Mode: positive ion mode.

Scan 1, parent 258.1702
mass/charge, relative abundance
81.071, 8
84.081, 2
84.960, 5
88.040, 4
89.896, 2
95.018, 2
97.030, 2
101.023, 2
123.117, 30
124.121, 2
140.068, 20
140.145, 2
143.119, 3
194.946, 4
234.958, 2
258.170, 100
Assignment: Likely formula C13H20O4 ([M+NH4]+, ion C13H24NO4+). This scan alone may not settle the call. Observed at 1.0 min.
Assigned peaks: 258.170 C13H24NO4+ precursor; 123.117 C9H15+; 101.023 C4H5O3+; 81.071 C6H9+

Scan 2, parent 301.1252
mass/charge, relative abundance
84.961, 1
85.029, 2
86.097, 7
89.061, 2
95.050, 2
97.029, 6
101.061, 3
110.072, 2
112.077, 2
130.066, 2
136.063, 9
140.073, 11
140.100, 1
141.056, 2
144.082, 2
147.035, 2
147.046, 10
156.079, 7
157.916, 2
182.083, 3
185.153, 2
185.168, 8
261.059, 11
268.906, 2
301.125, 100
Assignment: Small ions: 97.029 C5H5O2+, 95.050 C6H7O+, 86.097 C5H12N+, 85.029 C4H5O2+. Often a marker: 86.097 (leucine or isoleucine immonium); isomers are possible. No formula scored well. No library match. Observed at 1.0 min.

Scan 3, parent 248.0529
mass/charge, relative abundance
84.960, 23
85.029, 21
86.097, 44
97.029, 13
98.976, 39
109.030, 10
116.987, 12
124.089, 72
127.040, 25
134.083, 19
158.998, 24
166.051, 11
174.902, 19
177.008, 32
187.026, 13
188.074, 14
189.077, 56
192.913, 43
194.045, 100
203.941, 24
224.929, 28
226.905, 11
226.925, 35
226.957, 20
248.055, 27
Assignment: Tentative composition C10H11NNaO5+. Another ion of the same compound would help confirm this. Some main peaks are unassigned, so the spectrum may be mixed. Observed at 1.0 min.

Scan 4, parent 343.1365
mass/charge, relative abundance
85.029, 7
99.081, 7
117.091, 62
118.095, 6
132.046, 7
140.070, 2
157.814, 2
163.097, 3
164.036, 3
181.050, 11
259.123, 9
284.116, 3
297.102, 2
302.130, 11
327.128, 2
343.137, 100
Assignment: Small ions: 99.081 C6H11O+, 85.029 C4H5O2+. No formula scored well. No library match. Observed at 1.0 min.

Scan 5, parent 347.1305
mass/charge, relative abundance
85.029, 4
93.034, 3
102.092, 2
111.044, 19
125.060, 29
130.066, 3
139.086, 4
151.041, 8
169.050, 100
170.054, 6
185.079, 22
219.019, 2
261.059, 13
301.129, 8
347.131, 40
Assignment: Likely formula C13H24O9 ([M+Na]+, ion C13H24NaO9+). This scan alone may not settle the call. Observed at 1.0 min.
Assigned peaks: 347.131 C13H24NaO9+ precursor; 261.059 C8H14NaO8+ (loss of C5H10O); 185.079 C7H14NaO4+; 169.050 C8H9O4+; 125.060 C7H9O2+; 111.044 C6H7O2+; 85.029 C4H5O2+

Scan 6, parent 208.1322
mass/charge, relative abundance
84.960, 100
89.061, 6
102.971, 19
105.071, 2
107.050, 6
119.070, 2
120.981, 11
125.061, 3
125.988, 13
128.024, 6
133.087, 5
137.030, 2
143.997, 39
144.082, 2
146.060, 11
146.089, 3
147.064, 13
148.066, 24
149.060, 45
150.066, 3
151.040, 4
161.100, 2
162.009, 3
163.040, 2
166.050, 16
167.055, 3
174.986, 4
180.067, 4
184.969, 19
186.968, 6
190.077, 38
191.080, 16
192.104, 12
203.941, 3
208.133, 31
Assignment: Tentative composition C12H18NO2+. The call may need more than this one scan. Some main peaks are unassigned, so the spectrum may be mixed. Observed at 1.0 min.

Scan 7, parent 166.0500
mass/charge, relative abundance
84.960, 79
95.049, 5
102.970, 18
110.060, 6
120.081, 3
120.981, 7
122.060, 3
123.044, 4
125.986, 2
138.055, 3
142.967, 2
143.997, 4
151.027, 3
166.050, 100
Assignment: Likely calcium adduct ion: CaC2H12N3O3+. Observed at 1.0 min.

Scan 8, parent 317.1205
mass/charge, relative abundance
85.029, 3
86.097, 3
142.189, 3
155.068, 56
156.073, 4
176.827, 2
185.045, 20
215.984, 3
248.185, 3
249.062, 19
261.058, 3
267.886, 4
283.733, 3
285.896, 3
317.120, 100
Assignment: Tentative composition C12H22NaO8+. Observed at 1.0 min.
Assigned peaks: 317.120 C12H22NaO8+ precursor; 261.058 C8H14NaO8+ (loss of C4H8); 155.068 C6H12NaO3+; 85.029 C4H5O2+

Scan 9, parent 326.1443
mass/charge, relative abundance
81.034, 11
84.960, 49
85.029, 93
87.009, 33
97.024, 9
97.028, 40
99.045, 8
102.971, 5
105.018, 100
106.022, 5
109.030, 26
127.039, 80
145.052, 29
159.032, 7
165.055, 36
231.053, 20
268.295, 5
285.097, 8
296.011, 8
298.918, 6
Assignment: Composition C12H24NO9+; not identified further. Likely class: Organooxygen compounds. This scan alone may not settle the call. Observed at 1.1 min.
Assigned peaks: 165.055 C9H9O3+; 127.039 C6H7O3+; 105.018 C3H5O4+; 99.045 C5H7O2+; 97.028 C5H5O2+; 87.009 C3H3O3+; 85.029 C4H5O2+; 81.034 C5H5O+

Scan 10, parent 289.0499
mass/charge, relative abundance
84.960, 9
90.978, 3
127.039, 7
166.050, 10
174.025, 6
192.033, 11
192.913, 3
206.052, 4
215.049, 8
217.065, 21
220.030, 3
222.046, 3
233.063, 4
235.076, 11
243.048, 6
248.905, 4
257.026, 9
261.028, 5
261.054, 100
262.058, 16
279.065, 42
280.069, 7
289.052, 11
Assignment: Likely iron adduct ion: FeC14H17O3+. This scan alone may not settle the call. Observed at 1.1 min.

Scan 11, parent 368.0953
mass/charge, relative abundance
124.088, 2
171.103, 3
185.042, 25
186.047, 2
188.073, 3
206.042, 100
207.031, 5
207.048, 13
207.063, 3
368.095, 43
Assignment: Likely formula C14H19NO9 ([M+Na]+, ion C14H19NNaO9+). Another ion of the same compound would help confirm this. Observed at 1.1 min.
Assigned peaks: 368.095 C14H19NNaO9+ precursor; 206.042 C8H9NNaO4+; 185.042 C6H10NaO5+

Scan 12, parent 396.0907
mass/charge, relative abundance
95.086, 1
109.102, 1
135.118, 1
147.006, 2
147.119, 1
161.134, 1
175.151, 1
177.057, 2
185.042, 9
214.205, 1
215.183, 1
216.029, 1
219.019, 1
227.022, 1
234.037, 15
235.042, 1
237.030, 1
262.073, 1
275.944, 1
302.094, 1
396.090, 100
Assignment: Tentative composition C15H19NNaO10+. This scan alone may not settle the call. Observed at 1.1 min.
Assigned peaks: 396.090 C15H19NNaO10+ precursor; 234.037 C9H9NNaO5+; 216.029 C11H6NO4+; 185.042 C6H10NaO5+; 177.057 C13H7N+•; 147.006 C6H4NaO3+; 95.086 C7H11+
Candidates for C15H19NO10 [M+Na]+, with the chance of each: DIMBOA + O-Hex, COc1ccc2c(c1)OC(OC1OC(CO)C(O)C(O)C1O)C(=O)N2O, p=19%; something else, p=81%

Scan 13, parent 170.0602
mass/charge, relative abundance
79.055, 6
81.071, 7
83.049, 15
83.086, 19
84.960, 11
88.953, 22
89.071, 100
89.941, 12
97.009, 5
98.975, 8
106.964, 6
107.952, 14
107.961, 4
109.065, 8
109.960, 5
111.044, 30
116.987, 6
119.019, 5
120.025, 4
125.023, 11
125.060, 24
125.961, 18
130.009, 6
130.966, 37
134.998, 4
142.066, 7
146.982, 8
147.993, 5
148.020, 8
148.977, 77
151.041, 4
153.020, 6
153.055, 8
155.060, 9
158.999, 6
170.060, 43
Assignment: Tentative composition C11H8NO+. Another ion of the same compound would help confirm this. Some main peaks are unassigned, so the spectrum may be mixed. Observed at 1.1 min.

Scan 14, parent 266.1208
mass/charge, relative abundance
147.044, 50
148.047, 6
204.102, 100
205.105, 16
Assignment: Likely formula C14H20NO2S ([M]+, ion C14H20NO2S+). Observed at 1.1 min.
Assigned peaks: 204.102 C12H14NO2+ (loss of C2H6S); 147.044 C9H7O2+
Candidates for C14H20NO2S [M]+, with the chance of each: C[S+](C)CCCNC(=O)C=Cc1ccc(O)cc1 (in silico), p=24%; something else, p=76%

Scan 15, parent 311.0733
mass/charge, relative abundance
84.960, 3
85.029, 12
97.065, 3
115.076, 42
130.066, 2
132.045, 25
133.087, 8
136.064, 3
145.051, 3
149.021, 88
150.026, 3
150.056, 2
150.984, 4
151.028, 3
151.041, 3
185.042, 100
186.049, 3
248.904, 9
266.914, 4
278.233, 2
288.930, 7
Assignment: Likely formula C12H16O8 ([M+Na]+, ion C12H16NaO8+). Observed at 1.1 min.
Assigned peaks: 185.042 C6H10NaO5+; 149.021 C6H6NaO3+; 115.076 C6H11O2+; 85.029 C4H5O2+

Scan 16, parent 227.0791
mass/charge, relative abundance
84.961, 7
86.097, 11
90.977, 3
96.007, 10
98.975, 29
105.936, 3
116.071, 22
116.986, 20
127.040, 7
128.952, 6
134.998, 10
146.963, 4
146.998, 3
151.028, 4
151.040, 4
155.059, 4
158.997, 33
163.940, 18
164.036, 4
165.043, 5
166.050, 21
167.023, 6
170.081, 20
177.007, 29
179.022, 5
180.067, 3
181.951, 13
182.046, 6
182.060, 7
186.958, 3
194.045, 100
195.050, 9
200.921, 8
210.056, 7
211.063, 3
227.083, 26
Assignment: Composition C11H12N2NaO2+; not identified further. Another ion of the same compound would help confirm this. Observed at 1.1 min.

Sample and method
Source: Zea mays with Bacillus subtilis
Mass spectrometer: Q-Exactive
Preparation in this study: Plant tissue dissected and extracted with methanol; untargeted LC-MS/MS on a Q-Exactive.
Treatment: Bacillus subtilis inoculation
Extract: methanol
Material: corn plant tissue
Title: Corn-Bacillus Interaction V
Keywords: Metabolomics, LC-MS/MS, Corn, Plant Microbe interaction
